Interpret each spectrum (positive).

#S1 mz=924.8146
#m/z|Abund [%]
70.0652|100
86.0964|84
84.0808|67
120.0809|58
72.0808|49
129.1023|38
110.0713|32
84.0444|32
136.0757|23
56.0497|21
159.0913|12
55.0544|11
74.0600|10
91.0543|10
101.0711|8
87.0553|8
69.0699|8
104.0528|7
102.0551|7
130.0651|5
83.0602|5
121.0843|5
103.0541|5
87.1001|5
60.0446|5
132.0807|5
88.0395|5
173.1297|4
By mass alone: 159.0913 C10H11N2+, 130.0651 C9H8N+, 110.0713 C5H8N3+, 103.0541 C8H7+, 102.0551 C4H8NO2+, 101.0711 C4H9N2O+, 91.0543 C7H7+, 87.0553 C3H7N2O+, 86.0964 C5H12N+, 84.0808 C5H10N+, 84.0444 C4H6NO+, 83.0602 C4H7N2+, 74.0600 C3H8NO+, 72.0808 C4H10N+, 70.0652 C4H8N+, 69.0699 C5H9+, 56.0497 C3H6N+, 55.0544 C4H7+. Commonly read as 110.0713 (histidine immonium), 86.0964 (leucine or isoleucine immonium), 84.0808 (lysine or pipecolate immonium), though other structures fit. RT 316 s.

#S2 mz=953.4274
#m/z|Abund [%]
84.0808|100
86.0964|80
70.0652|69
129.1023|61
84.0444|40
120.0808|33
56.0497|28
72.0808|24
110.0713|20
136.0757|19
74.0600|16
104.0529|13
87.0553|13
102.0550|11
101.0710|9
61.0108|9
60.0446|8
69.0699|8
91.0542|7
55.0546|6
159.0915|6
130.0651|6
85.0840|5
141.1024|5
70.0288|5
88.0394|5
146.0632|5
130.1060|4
By mass alone: 159.0915 C10H11N2+, 141.1024 C7H13N2O+, 130.0651 C9H8N+, 110.0713 C5H8N3+, 102.0550 C4H8NO2+, 101.0710 C4H9N2O+, 91.0542 C7H7+, 87.0553 C3H7N2O+, 86.0964 C5H12N+, 84.0808 C5H10N+, 84.0444 C4H6NO+, 74.0600 C3H8NO+, 72.0808 C4H10N+, 70.0652 C4H8N+, 70.0288 C3H4NO+, 69.0699 C5H9+, 60.0446 C2H6NO+, 56.0497 C3H6N+, 55.0546 C4H7+. Commonly read as 110.0713 (histidine immonium), 86.0964 (leucine or isoleucine immonium), 84.0808 (lysine or pipecolate immonium), though other structures fit. RT 316 s.

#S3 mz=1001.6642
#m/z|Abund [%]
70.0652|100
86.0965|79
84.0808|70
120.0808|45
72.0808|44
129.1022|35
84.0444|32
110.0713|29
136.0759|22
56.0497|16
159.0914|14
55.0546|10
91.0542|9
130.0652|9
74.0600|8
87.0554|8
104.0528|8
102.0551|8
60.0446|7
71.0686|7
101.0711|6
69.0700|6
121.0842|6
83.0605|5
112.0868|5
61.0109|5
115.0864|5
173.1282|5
By mass alone: 159.0914 C10H11N2+, 130.0652 C9H8N+, 110.0713 C5H8N3+, 102.0551 C4H8NO2+, 101.0711 C4H9N2O+, 91.0542 C7H7+, 87.0554 C3H7N2O+, 86.0965 C5H12N+, 84.0808 C5H10N+, 84.0444 C4H6NO+, 74.0600 C3H8NO+, 72.0808 C4H10N+, 70.0652 C4H8N+, 69.0700 C5H9+, 60.0446 C2H6NO+, 56.0497 C3H6N+, 55.0546 C4H7+. Commonly read as 110.0713 (histidine immonium), 86.0965 (leucine or isoleucine immonium), 84.0808 (lysine or pipecolate immonium), though other structures fit. RT 316 s.

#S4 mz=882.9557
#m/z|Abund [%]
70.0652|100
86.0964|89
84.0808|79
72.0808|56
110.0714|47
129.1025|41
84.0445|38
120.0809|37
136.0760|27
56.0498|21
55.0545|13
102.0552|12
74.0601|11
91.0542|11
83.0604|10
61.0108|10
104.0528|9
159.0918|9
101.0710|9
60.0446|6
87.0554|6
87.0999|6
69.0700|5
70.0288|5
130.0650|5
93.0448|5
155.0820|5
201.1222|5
By mass alone: 159.0918 C10H11N2+, 130.0650 C9H8N+, 110.0714 C5H8N3+, 102.0552 C4H8NO2+, 101.0710 C4H9N2O+, 93.0448 C5H5N2+, 91.0542 C7H7+, 87.0554 C3H7N2O+, 86.0964 C5H12N+, 84.0808 C5H10N+, 84.0445 C4H6NO+, 83.0604 C4H7N2+, 74.0601 C3H8NO+, 72.0808 C4H10N+, 70.0652 C4H8N+, 70.0288 C3H4NO+, 69.0700 C5H9+, 60.0446 C2H6NO+, 56.0498 C3H6N+, 55.0545 C4H7+. Commonly read as 110.0714 (histidine immonium), 86.0964 (leucine or isoleucine immonium), 84.0808 (lysine or pipecolate immonium), though other structures fit. RT 316 s.

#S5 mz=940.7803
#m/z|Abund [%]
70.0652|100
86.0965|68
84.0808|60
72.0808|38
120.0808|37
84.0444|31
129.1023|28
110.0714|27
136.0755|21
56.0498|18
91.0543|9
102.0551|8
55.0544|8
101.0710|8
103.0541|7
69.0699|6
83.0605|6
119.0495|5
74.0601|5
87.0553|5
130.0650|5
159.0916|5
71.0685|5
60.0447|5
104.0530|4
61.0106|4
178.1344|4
By mass alone: 159.0916 C10H11N2+, 130.0650 C9H8N+, 103.0541 C8H7+, 102.0551 C4H8NO2+, 101.0710 C4H9N2O+, 91.0543 C7H7+, 87.0553 C3H7N2O+, 86.0965 C5H12N+, 84.0808 C5H10N+, 84.0444 C4H6NO+, 83.0605 C4H7N2+, 74.0601 C3H8NO+, 72.0808 C4H10N+, 70.0652 C4H8N+, 69.0699 C5H9+, 56.0498 C3H6N+, 55.0544 C4H7+. Commonly read as 86.0965 (leucine or isoleucine immonium), 84.0808 (lysine or pipecolate immonium), 84.0444 (glutamate or glutamine fragment), though other structures fit. RT 316 s.

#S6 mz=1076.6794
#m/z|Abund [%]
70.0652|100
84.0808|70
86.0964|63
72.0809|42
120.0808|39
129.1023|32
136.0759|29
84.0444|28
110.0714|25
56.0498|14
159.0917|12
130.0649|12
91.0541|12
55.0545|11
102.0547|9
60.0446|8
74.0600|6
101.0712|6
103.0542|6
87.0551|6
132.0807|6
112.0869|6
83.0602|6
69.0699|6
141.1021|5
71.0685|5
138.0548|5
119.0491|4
By mass alone: 159.0917 C10H11N2+, 132.0807 C9H10N+, 130.0649 C9H8N+, 112.0869 C5H10N3+, 110.0714 C5H8N3+, 103.0542 C8H7+, 102.0547 C4H8NO2+, 101.0712 C4H9N2O+, 91.0541 C7H7+, 87.0551 C3H7N2O+, 86.0964 C5H12N+, 84.0808 C5H10N+, 84.0444 C4H6NO+, 83.0602 C4H7N2+, 74.0600 C3H8NO+, 72.0809 C4H10N+, 70.0652 C4H8N+, 69.0699 C5H9+, 60.0446 C2H6NO+, 56.0498 C3H6N+, 55.0545 C4H7+. Commonly read as 110.0714 (histidine immonium), 86.0964 (leucine or isoleucine immonium), 84.0808 (lysine or pipecolate immonium), though other structures fit. RT 317 s.

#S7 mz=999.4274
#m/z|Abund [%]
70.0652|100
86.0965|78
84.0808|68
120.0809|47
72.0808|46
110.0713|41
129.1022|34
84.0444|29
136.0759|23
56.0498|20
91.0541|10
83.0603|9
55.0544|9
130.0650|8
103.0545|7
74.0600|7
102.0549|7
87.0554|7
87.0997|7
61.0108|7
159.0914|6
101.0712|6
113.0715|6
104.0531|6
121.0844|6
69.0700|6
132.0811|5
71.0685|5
By mass alone: 159.0914 C10H11N2+, 132.0811 C9H10N+, 130.0650 C9H8N+, 113.0715 C5H9N2O+, 110.0713 C5H8N3+, 103.0545 C8H7+, 102.0549 C4H8NO2+, 101.0712 C4H9N2O+, 91.0541 C7H7+, 87.0554 C3H7N2O+, 86.0965 C5H12N+, 84.0808 C5H10N+, 84.0444 C4H6NO+, 83.0603 C4H7N2+, 74.0600 C3H8NO+, 72.0808 C4H10N+, 70.0652 C4H8N+, 69.0700 C5H9+, 56.0498 C3H6N+, 55.0544 C4H7+. Commonly read as 110.0713 (histidine immonium), 86.0965 (leucine or isoleucine immonium), 84.0808 (lysine or pipecolate immonium), though other structures fit. RT 317 s.

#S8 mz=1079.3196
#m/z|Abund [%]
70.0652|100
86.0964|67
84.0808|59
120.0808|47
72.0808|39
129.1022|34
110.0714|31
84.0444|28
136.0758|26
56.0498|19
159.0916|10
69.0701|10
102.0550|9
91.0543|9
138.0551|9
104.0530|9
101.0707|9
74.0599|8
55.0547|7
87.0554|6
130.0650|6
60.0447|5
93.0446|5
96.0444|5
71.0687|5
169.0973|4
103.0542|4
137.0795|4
By mass alone: 159.0916 C10H11N2+, 138.0551 C7H8NO2+, 130.0650 C9H8N+, 110.0714 C5H8N3+, 102.0550 C4H8NO2+, 101.0707 C4H9N2O+, 93.0446 C5H5N2+, 91.0543 C7H7+, 87.0554 C3H7N2O+, 86.0964 C5H12N+, 84.0808 C5H10N+, 84.0444 C4H6NO+, 74.0599 C3H8NO+, 72.0808 C4H10N+, 70.0652 C4H8N+, 69.0701 C5H9+, 60.0447 C2H6NO+, 56.0498 C3H6N+, 55.0547 C4H7+. Commonly read as 110.0714 (histidine immonium), 86.0964 (leucine or isoleucine immonium), 84.0808 (lysine or pipecolate immonium), though other structures fit. RT 318 s.

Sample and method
Sample origin: Mus musculus
Acquired on: Q Exactive
Strain: C57BL/6J
Material: feces
Method: Q Exactive
Dataset: Hyperglycemic Gut Antibiotic Resilience
